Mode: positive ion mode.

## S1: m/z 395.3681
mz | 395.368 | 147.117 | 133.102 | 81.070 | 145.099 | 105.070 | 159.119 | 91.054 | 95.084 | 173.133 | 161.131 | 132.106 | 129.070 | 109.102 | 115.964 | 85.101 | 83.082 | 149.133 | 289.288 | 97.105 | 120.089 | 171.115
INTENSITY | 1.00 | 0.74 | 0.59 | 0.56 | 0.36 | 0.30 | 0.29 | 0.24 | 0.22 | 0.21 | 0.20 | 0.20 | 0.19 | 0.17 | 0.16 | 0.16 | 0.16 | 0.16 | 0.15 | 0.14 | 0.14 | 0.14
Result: Ion formula probably C29H47+. Observed at 7.7 min.

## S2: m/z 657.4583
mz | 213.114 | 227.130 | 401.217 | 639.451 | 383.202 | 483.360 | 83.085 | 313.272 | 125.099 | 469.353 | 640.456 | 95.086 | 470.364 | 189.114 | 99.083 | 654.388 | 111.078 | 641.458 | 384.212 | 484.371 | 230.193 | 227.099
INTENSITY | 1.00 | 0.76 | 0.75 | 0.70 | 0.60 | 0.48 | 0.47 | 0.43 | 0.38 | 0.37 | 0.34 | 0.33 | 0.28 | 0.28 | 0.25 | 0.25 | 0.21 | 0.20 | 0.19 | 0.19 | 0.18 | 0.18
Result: By mass alone: 95.086 C7H11+, 83.085 C6H11+. Observed at 7.7 min.

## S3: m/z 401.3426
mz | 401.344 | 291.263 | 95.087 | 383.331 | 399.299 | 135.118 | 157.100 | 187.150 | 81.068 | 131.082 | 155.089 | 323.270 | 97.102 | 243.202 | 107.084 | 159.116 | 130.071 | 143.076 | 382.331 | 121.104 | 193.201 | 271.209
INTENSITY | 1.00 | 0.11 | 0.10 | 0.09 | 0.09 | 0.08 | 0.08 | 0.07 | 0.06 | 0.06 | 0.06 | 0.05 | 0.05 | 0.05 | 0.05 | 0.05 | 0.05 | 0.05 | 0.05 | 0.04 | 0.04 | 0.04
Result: Precursor loses H2O to 383.331. By mass alone: 159.116 C12H15+, 135.118 C10H15+, 97.102 C7H13+. Observed at 7.8 min.

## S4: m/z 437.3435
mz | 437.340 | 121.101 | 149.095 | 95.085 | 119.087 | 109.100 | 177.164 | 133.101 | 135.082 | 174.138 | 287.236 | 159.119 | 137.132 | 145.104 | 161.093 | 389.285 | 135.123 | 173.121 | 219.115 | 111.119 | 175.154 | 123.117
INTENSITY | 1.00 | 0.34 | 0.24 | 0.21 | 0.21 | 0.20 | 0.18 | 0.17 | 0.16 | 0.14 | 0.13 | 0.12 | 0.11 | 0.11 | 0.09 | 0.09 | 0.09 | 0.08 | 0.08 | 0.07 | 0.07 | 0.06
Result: Ion formula probably C30H45O2+. Observed at 7.7 min.

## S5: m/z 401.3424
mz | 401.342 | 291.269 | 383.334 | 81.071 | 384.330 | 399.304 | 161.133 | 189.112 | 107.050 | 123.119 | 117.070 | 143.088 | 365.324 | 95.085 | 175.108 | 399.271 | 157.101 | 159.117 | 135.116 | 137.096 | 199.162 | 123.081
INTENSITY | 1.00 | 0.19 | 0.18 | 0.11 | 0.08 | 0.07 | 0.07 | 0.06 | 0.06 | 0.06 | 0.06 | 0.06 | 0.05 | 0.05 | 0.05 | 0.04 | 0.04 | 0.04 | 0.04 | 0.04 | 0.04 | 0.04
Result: C27H45O2+; most likely C27H44O2 as [M+H]+. No structure assigned. Observed at 7.7 min.

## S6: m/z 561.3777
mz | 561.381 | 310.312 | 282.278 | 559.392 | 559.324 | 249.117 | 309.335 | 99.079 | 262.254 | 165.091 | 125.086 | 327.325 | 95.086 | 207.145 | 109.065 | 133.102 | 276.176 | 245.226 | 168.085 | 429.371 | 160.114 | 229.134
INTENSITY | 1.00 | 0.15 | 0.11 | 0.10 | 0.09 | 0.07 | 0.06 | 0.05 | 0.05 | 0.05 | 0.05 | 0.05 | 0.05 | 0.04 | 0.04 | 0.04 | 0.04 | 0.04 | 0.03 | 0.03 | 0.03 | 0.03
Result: By mass alone: 109.065 C7H9O+, 95.086 C7H11+. Observed at 7.8 min.

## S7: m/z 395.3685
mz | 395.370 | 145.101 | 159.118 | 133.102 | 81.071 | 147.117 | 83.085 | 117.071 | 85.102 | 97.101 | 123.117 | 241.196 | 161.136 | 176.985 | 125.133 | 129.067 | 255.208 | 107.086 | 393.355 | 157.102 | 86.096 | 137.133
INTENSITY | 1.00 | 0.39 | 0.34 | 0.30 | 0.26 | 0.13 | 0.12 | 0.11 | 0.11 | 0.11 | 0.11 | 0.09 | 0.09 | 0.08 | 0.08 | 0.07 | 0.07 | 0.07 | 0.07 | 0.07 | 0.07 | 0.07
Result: By mass alone: 159.118 C12H15+, 147.117 C11H15+, 145.101 C11H13+, 137.133 C10H17+, 133.102 C10H13+, 125.133 C9H17+, 123.117 C9H15+, 117.071 C9H9+, 107.086 C8H11+, 97.101 C7H13+, 86.096 C5H12N+, 85.102 C6H13+, 83.085 C6H11+. Observed at 7.8 min.

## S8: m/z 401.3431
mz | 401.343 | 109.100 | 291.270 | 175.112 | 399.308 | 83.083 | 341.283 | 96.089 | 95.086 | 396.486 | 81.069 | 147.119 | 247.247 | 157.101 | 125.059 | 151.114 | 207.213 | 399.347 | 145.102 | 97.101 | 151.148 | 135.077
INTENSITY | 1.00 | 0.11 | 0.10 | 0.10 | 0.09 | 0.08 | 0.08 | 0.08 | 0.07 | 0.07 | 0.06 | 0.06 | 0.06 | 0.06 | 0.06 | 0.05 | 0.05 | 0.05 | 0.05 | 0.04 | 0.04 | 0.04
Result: Ion formula probably C27H45O2+. Observed at 7.8 min.

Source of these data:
Organism: Homo sapiens
Mass spectrometer: maXis
Study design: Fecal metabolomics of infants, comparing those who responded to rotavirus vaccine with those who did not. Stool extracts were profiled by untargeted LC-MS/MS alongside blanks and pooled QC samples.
Extract: 90% ethanol
Cesarean delivery: No
Clinical group: rotavirus vaccine non-responder
Treatment: antibiotic use: <1 month
Material: stool
Dataset: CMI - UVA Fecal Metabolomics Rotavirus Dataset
